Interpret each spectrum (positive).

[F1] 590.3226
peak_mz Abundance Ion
206.119 100
590.323 96 C30H50NNaO7P+ precursor
277.189 39
442.269 31
424.262 27
587.421 26
207.117 26 C16H15+
345.180 26 C15H31NaO5P+
425.252 22
443.276 17
588.328 16
278.193 15
253.157 15
337.249 13
344.176 12
478.270 12
588.407 12
416.226 12
Which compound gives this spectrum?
Tentatively the lipid LPC 22:6 (C30H50NO7P, [M+Na]+). This scan alone may not settle the call. (p = 0.65). RT = 3.8 min

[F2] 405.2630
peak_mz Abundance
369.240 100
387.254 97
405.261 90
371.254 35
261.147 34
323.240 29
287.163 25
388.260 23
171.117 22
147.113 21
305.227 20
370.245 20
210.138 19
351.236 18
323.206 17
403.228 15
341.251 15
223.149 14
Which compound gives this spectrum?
Likely formula C24H36O5 ([M+H]+, ion C24H37O5+). RT = 3.8 min

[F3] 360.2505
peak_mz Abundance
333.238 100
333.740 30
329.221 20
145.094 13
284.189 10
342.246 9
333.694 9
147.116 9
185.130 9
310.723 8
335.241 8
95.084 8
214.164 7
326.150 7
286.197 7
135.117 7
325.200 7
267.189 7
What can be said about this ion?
Fragments with one fitting formula: 147.116 C11H15+, 135.117 C10H15+. No formula scored well. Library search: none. RT = 3.8 min

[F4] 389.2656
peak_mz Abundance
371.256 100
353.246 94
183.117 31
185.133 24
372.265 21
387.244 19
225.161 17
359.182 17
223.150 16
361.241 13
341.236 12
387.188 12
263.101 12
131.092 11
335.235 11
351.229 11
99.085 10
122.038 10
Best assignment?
Best ion formula, uncertain: C22H38NaO4+. RT = 3.9 min

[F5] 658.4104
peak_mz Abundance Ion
578.452 100 C33H60N3O5+
560.441 63 C33H58N3O4+
579.455 42
658.407 18 C33H60N3O8S+ precursor
561.444 17
542.434 12 C30H60N3O3S+
543.438 7
524.417 7
484.241 6
655.366 5
394.309 5 C19H44N3O3S+
448.345 4 C24H50NO4S+
Identity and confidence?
Best ion formula, uncertain: C33H60N3O8S+. (p = 0.61). RT = 3.9 min.
Structure candidates for C33H59N3O8S [M+H]+, most likely first: CC(=O)NCCCCNCCCNC(=O)CCC(C)C1CCC2C3C(O)CC4CC(OS(=O)(=O)O)CCC4(C)C3CC(O)C12C (in silico): 0.08; CC(=O)NCCCNCCCCNC(=O)CCC(C)C1CCC2C3C(O)CC4CC(OS(=O)(=O)O)CCC4(C)C3CC(O)C12C (in silico): 0.04; CC(=O)NCCCCNCCCNC(=O)CCC(C)C1CCC2C3C(OS(=O)(=O)O)CC4CC(O)CCC4(C)C3CC(O)C12C (in silico): 0.03; something else: 0.85

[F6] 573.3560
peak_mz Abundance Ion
475.390 100 C29H51N2O3+
457.378 27
493.400 21 C29H53N2O4+
439.366 20
476.393 20
448.346 14 C27H48N2OS+•
571.417 10
458.389 10
570.235 8
517.410 7
494.408 7
454.340 7
159.120 7 C9H19S+
570.309 6
570.262 6
275.146 5 C17H23OS+
571.287 5
477.397 4
Which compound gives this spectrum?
Likely formula C29H52N2O7S ([M+H]+, ion C29H53N2O7S+). This scan alone may not settle the call. (p = 0.90). RT = 3.9 min.
Structure candidates for C29H52N2O7S [M+H]+, most likely first: CC(CCC(=O)NCCCCCN)C1CCC2C3C(O)CC4CC(OS(=O)(=O)O)CCC4(C)C3CC(O)C12C (in silico): 0.15; something else: 0.85

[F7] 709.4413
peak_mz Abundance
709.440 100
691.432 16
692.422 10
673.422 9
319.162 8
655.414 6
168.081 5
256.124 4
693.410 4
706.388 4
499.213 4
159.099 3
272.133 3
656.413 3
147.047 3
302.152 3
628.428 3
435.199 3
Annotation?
Neutral losses: H2O to 691.432. No formula scored well. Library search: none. RT = 3.9 min

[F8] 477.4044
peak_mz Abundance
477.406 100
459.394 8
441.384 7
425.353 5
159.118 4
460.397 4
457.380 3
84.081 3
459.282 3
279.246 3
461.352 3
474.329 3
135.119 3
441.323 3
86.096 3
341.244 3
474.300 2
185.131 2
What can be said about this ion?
Best ion formula, uncertain: C29H53N2O3+. RT = 3.9 min

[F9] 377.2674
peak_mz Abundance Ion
341.247 100 C23H33O2+
359.258 90 C23H35O3+
342.253 31
360.261 25
377.268 23 C23H37O4+ precursor
323.236 16 C23H31O+
213.162 12
159.114 11
199.150 9
135.118 8
131.085 8 C10H11+
173.132 8 C13H17+
375.287 8
375.178 8
175.149 6
145.104 6
161.136 6
341.193 6
Annotation?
The ion is C23H37O4+. This scan alone may not settle the call. (p = 0.96). RT = 3.9 min

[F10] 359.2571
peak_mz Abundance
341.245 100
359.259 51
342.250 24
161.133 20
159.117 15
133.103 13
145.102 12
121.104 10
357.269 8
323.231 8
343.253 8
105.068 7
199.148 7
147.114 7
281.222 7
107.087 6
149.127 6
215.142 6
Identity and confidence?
Neutral losses: H2O to 341.245. Fragments with one fitting formula: 161.133 C12H17+, 159.117 C12H15+. No formula scored well. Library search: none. RT = 4.0 min

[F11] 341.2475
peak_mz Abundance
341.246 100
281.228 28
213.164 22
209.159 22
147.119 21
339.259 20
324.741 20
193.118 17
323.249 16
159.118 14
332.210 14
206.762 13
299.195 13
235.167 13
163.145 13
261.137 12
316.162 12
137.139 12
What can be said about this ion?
Best ion formula, uncertain: C23H33O2+. This scan alone may not settle the call. Much of the strong signal is not assigned to this ion. RT = 4.0 min

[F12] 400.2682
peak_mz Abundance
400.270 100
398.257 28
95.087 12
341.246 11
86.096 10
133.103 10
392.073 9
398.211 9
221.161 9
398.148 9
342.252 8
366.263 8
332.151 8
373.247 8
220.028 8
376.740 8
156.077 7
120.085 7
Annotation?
Best ion formula, uncertain: C21H38NO6+. RT = 4.0 min

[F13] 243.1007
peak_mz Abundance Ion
243.101 100 C15H15O3+ precursor
123.043 68 C7H7O2+
107.048 50
133.064 43 C9H9O+
105.068 8
121.062 7
187.128 6
134.068 5
220.088 5
200.178 4
196.128 4
210.156 4
234.204 4
105.049 3
122.014 3
233.190 3
231.083 3
236.155 3
Best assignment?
Likely formula C15H14O3 ([M+H]+, ion C15H15O3+). This scan alone may not settle the call. (p = 0.80). RT = 4.0 min.
Structure candidates for C15H14O3 [M+H]+, most likely first: Equol, Oc1ccc(C2COc3cc(O)ccc3C2)cc1: 0.32; 3-(3-hydroxyphenyl)-3,4-dihydro-2H-1-benzopyran-7-ol, Oc1cccc(C2COc3cc(O)ccc3C2)c1: 0.12; 2-(2-hydroxyphenyl)-3,4-dihydro-2H-chromen-7-ol, Oc1ccc2c(c1)OC(c1ccccc1O)CC2: 0.03; something else: 0.53

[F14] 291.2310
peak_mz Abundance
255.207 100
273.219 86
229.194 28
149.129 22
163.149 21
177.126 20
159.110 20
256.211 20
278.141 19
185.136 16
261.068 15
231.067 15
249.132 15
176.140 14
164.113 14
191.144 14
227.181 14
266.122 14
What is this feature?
The ion is C19H31O2+. RT = 4.0 min

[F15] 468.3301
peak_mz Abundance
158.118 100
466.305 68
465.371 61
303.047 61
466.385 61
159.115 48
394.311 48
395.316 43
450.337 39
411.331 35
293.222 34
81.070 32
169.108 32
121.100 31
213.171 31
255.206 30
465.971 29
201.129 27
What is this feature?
Fragments with one fitting formula: 158.118 C8H16NO2+, 81.070 C6H9+. No formula scored well. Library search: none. RT = 4.0 min

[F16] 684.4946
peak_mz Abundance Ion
684.495 100 C40H66N3O6+ precursor
206.117 20 C12H16NO2+
448.343 6 C30H44N2O+•
666.484 3 C40H64N3O5+
682.475 3
207.124 2
648.476 2
277.192 2
449.347 1
667.486 1
430.331 1 C27H44NO3+
681.423 1
681.455 1
462.357 1 C28H48NO4+
649.464 1
220.133 1 C13H18NO2+
What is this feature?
Likely formula C40H65N3O6 ([M+H]+, ion C40H66N3O6+). (p = 0.81). RT = 4.0 min.
Structure candidates for C40H65N3O6 [M+H]+, most likely first: CC(CCC(=O)NCCCCNCCCNC(=O)CCc1ccc(O)cc1)C1CCC2C3C(O)CC4CC(O)CCC4(C)C3CC(O)C12C (in silico): 0.10; CC(CCC(=O)NCCCCNCCCNC(=O)CCc1ccc(O)cc1)C1CCC2C3C(O)C(O)C4CC(O)CCC4(C)C3CCC12C (in silico): 0.04; CC(CCC(=O)NCCCNCCCCNC(=O)CCc1ccc(O)cc1)C1CCC2C3C(O)CC4CC(O)CCC4(C)C3CC(O)C12C (in silico): 0.03; something else: 0.83

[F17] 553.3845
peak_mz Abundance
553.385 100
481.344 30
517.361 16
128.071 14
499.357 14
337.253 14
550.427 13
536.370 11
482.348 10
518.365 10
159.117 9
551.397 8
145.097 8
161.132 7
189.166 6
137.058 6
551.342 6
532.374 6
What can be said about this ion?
Best ion formula, uncertain: C30H53N2O7+. RT = 4.0 min

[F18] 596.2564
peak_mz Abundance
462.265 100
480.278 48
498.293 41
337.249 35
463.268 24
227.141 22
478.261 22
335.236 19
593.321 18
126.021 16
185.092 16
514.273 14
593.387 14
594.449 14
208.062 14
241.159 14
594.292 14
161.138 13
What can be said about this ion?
Best ion formula, uncertain: C26H46NO10S2+. This spectrum alone may not be enough to confirm it. RT = 4.0 min

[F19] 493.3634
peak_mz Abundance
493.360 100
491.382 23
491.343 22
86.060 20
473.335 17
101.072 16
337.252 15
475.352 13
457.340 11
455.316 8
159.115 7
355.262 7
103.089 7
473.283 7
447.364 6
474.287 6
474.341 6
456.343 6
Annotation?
Best ion formula, uncertain: C28H49N2O5+. RT = 4.0 min

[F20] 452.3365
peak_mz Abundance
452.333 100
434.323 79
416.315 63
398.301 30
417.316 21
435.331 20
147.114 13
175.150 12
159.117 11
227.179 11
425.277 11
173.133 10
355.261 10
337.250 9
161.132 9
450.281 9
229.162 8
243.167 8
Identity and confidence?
Neutral losses: 2 H2O to 416.315. Fragments with one fitting formula: 173.133 C13H17+, 161.132 C12H17+, 159.117 C12H15+. No formula scored well. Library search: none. RT = 4.1 min

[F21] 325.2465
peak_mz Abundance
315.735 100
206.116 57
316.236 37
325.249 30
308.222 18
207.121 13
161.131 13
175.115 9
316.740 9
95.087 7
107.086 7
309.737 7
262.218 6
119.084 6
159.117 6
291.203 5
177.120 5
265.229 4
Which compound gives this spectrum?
Fragments with one fitting formula: 107.086 C8H11+. No formula scored well. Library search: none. RT = 4.1 min

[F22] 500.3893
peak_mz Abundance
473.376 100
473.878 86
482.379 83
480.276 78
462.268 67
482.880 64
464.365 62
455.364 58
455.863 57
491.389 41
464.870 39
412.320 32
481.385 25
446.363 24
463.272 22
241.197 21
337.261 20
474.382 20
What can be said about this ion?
Neutral losses: H2O to 482.379. No formula scored well. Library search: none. RT = 4.1 min

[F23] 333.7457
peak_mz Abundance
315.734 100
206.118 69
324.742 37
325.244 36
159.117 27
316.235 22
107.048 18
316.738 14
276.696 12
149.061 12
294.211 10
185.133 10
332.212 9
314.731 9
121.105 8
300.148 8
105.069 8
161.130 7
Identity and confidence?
Neutral losses: H2O to 315.734. Fragments with one fitting formula: 107.048 C7H7O+. No formula scored well. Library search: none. RT = 4.1 min

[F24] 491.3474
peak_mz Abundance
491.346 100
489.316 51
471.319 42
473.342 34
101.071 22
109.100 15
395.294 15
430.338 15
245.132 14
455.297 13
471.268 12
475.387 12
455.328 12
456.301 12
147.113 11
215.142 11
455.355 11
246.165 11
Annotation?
Fragments with one fitting formula: 147.113 C6H15N2O2+, 109.100 C8H13+, 101.071 C4H9N2O+. No formula scored well. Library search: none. RT = 4.1 min

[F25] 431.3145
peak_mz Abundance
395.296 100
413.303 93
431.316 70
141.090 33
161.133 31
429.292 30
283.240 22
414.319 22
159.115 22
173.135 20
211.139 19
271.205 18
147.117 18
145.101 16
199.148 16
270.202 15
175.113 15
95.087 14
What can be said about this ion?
The ion is C27H43O4+. RT = 4.2 min

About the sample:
Organism or sample type: Mus musculus
MS platform: Bruker impact HD (Q-TOF)
Material: feces
Time: embryonic day 17.5
Title: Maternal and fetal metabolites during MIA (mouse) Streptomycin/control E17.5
